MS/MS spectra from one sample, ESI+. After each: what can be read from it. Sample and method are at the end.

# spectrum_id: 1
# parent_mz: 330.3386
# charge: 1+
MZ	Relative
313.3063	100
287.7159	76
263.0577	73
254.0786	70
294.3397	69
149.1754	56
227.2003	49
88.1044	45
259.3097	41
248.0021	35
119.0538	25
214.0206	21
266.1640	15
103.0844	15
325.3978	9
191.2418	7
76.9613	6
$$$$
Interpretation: Best ion formula, uncertain: C20H44NO2+. Much of the strong signal is not assigned to this ion. RT = 24.3 min

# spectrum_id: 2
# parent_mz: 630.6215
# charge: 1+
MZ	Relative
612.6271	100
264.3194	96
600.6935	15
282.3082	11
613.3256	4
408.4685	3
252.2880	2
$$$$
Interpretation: Ion formula C42H80NO2+; adduct and structure open. A better scan would help confirm this. Much of the strong signal is not assigned to this ion. RT = 23.7 min

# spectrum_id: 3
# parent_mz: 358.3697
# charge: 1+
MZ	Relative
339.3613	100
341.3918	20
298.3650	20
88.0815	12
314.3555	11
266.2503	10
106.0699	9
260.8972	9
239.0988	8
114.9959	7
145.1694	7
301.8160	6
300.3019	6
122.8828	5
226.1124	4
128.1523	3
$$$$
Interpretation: Best ion formula, uncertain: C22H48NO2+. A better scan would help confirm this. RT = 24.0 min

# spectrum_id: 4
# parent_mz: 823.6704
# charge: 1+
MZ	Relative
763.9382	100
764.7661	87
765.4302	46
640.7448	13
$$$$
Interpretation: Ion formula C46H93N2NaO6P+; adduct and structure open. A better scan would help confirm this. Much of the strong signal is not assigned to this ion. RT = 24.0 min

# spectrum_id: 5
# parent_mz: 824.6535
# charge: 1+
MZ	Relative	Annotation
765.5822	100	C43H83NaO7P+ loss of C3H9N
146.9827	56	C2H5NaO4P+
619.6064	45	C41H79O3+
641.5913	28	C43H77O3+
824.6575	14	C46H92NNaO7P+ (precursor)
640.6045	9
184.0745	5
764.5946	4	C43H84NNaO6P+ loss of C3H8O
$$$$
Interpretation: Best ion formula, uncertain: C46H92NNaO7P+. Estimated probability 0.64. RT = 24.1 min

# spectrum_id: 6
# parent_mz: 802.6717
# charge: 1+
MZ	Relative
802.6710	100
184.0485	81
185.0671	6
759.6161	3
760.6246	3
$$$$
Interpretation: Best ion formula, uncertain: C46H93NO7P+. A better scan would help confirm this. RT = 24.1 min

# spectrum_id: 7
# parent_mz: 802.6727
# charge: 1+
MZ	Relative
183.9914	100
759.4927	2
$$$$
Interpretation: Best ion formula, uncertain: C46H93NO7P+. A better scan would help confirm this. RT = 24.2 min

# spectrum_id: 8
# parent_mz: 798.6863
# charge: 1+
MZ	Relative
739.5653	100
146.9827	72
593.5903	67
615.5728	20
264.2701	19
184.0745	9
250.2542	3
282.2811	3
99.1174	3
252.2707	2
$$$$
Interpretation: Best ion formula, uncertain: C47H92NO8+. A better scan would help confirm this. RT = 24.2 min

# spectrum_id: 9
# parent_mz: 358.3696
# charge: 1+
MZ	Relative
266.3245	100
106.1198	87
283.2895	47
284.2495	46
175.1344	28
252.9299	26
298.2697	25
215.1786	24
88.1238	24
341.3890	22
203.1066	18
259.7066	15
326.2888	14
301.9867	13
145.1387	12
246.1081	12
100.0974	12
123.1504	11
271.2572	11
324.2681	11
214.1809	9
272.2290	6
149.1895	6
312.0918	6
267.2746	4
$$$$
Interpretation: Best ion formula, uncertain: C22H48NO2+. Much of the strong signal is not assigned to this ion. RT = 24.2 min

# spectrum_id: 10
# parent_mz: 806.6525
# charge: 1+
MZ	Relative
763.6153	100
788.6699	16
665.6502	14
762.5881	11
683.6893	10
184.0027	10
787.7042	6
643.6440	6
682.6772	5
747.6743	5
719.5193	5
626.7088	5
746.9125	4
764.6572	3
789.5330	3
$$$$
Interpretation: Best ion formula, uncertain: C46H89NNaO8+. This ion alone may not settle the call. RT = 23.9 min

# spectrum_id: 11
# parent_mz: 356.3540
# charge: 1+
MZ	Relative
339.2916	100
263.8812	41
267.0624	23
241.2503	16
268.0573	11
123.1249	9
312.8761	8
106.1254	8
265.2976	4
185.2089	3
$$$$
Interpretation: Best ion formula, uncertain: C22H46NO2+. Much of the strong signal is not assigned to this ion. RT = 23.8 min

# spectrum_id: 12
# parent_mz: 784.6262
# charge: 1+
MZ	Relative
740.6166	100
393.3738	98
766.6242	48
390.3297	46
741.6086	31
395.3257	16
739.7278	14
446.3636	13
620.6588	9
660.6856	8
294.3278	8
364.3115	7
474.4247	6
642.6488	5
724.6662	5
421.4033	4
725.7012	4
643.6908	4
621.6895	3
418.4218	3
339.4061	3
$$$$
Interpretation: Best ion formula, uncertain: C45H87NO7P+. RT = 24.3 min

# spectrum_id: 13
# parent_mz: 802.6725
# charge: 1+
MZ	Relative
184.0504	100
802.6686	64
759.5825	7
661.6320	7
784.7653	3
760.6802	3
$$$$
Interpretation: Best ion formula, uncertain: C46H93NO7P+. A better scan would help confirm this. Estimated probability 0.76. RT = 24.3 min

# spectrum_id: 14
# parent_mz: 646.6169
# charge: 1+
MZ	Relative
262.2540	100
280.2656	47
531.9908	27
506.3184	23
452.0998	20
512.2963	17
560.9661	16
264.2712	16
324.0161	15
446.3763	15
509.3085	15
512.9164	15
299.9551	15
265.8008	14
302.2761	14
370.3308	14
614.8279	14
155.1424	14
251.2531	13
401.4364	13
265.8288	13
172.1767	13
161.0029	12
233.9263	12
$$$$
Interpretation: Likely formula C42H79NO3 ([M+H]+, ion C42H80NO3+). RT = 23.9 min

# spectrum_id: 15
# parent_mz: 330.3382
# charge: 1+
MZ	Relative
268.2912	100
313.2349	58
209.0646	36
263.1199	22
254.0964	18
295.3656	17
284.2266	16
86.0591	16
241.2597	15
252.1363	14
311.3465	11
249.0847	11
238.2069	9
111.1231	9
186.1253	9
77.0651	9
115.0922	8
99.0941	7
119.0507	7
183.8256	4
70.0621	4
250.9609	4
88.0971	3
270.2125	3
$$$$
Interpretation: Best ion formula, uncertain: C20H44NO2+. Much of the strong signal is not assigned to this ion. RT = 23.9 min

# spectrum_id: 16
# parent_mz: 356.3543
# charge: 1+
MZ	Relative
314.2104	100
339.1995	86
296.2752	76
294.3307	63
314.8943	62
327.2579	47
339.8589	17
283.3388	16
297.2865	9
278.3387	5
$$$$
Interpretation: Ion formula C22H46NO2+; adduct and structure open. RT = 24.3 min

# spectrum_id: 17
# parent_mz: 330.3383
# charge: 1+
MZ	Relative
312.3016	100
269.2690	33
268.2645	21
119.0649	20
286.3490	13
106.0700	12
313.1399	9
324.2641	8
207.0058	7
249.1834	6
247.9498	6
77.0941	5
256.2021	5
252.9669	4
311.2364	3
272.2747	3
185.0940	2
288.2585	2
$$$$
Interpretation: Best ion formula, uncertain: C20H44NO2+. RT = 23.8 min

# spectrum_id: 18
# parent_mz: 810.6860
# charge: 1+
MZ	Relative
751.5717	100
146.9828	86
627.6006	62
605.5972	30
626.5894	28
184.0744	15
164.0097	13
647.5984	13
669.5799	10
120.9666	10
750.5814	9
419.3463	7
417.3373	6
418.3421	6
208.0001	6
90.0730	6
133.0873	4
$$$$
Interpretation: Best ion formula, uncertain: C48H92NO8+. RT = 23.8 min

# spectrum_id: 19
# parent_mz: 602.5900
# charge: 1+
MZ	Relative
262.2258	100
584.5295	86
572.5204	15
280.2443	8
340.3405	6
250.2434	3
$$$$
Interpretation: Ion formula C40H76NO2+; adduct and structure open. A better scan would help confirm this. Much of the strong signal is not assigned to this ion. RT = 23.9 min

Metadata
Sample origin: Homo sapiens
Mass spectrometer: LTQ Orbitrap Velos
Strain: HEK293T
Time: 48 h
Material: cells
Project: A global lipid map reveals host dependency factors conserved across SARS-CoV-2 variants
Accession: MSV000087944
